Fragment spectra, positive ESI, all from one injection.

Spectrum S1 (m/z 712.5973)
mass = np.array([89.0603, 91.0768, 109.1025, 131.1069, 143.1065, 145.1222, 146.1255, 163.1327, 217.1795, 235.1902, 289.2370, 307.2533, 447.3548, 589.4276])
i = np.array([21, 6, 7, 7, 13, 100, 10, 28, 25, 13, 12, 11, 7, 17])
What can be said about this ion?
By mass alone: 163.1327 C8H19O3+, 145.1222 C8H17O2+, 143.1065 C8H15O2+, 131.1069 C7H15O2+, 89.0603 C4H9O2+. No formula scored well. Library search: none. Elutes at 6.0 min.

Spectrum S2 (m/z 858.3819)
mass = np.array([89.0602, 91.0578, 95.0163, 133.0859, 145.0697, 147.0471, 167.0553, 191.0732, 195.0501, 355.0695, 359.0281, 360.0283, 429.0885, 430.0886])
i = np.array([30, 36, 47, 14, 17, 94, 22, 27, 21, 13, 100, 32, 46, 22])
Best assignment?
By mass alone: 133.0859 C6H13O3+, 89.0602 C4H9O2+. No formula scored well. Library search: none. Elutes at 6.0 min.

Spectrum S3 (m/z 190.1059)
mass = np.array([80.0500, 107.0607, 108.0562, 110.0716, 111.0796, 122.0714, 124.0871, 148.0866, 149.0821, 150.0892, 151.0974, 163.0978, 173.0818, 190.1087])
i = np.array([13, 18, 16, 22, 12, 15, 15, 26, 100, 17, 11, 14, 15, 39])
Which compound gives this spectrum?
By mass alone: 124.0871 C6H10N3+, 122.0714 C6H8N3+, 110.0716 C5H8N3+, 108.0562 C5H6N3+, 107.0607 C6H7N2+. No formula scored well. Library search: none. Elutes at 6.1 min.

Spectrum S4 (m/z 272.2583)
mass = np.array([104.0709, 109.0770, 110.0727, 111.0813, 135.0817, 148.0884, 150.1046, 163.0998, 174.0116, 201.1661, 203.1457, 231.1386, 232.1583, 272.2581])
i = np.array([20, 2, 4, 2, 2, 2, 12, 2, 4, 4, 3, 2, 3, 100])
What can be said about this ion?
Ion formula C16H34NO2+; adduct and structure open. This scan alone may not settle the call. Elutes at 6.6 min.

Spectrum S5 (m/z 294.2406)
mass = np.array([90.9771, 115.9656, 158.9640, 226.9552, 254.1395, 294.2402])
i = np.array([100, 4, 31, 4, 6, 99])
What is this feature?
Best ion formula, uncertain: C16H33NNaO2+. Another ion of the same compound would help confirm this. Much of the strong signal is not assigned to this ion. Elutes at 7.3 min.

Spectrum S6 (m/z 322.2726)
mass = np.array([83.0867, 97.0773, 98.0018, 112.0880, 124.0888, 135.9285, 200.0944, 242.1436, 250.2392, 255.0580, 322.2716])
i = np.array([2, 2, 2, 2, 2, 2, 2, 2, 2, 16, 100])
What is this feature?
Best ion formula, uncertain: C18H37NNaO2+. Another ion of the same compound would help confirm this. Elutes at 7.3 min.

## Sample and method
Listed for the study as a whole: Homo sapiens, environmental samples
Instrument: Orbitrap (Q-Exactive)
Preparation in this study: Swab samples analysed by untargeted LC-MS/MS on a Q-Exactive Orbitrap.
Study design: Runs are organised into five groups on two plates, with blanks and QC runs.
Material: swab
